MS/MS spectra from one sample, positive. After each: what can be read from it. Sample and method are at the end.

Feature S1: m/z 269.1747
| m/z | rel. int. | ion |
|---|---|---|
| 69.070 | 409 | C5H9+ |
| 101.974 | 361 |  |
| 109.101 | 778 | C8H13+ |
| 123.080 | 541 | C8H11O+ |
| 123.117 | 613 | C9H15+ |
| 125.096 | 448 | C8H13O+ |
| 251.201 | 999 |  |
-> Composition C15H25O4+; not identified further. (p = 0.92) The spectrum may be mixed. Retention time: 1.5 min. Energy setting: 30.

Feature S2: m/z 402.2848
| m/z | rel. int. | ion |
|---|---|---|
| 63.040 | 387 |  |
| 88.112 | 999 | C5H14N+ |
| 113.851 | 380 |  |
| 123.080 | 423 | C8H11O+ |
| 139.074 | 372 |  |
-> Best ion formula, uncertain: C21H40NO6+. (p = 0.72) The spectrum may be mixed. Retention time: 1.5 min. Energy setting: 30.

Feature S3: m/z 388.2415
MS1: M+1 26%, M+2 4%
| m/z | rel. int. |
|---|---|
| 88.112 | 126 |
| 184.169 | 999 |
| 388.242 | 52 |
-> Candidate ion formulas, none certain: C22H34N3OS+ (63% of fragment height). If right, neutral C22H33N3OS, [M+H]+. Under C22H34N3OS+: fragment formulas: 184.169 C11H22NO+, 88.112 C5H14N+. Retention time: 1.5 min. Energy setting: 30.

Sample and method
Source: Caenorhabditis elegans
Instrument: Thermo Orbitrap ID-X Tribrid
Study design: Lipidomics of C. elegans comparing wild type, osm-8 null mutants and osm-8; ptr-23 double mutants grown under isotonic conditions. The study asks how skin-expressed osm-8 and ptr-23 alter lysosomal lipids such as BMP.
Method: positive mode lipidomics, C18
Time: day 1 adult
Material: whole worms (day 1 adults)
Medium: NGM plates with OP50, 51 mM NaCl
Genotype: osm-8(dr170) mutant
Project: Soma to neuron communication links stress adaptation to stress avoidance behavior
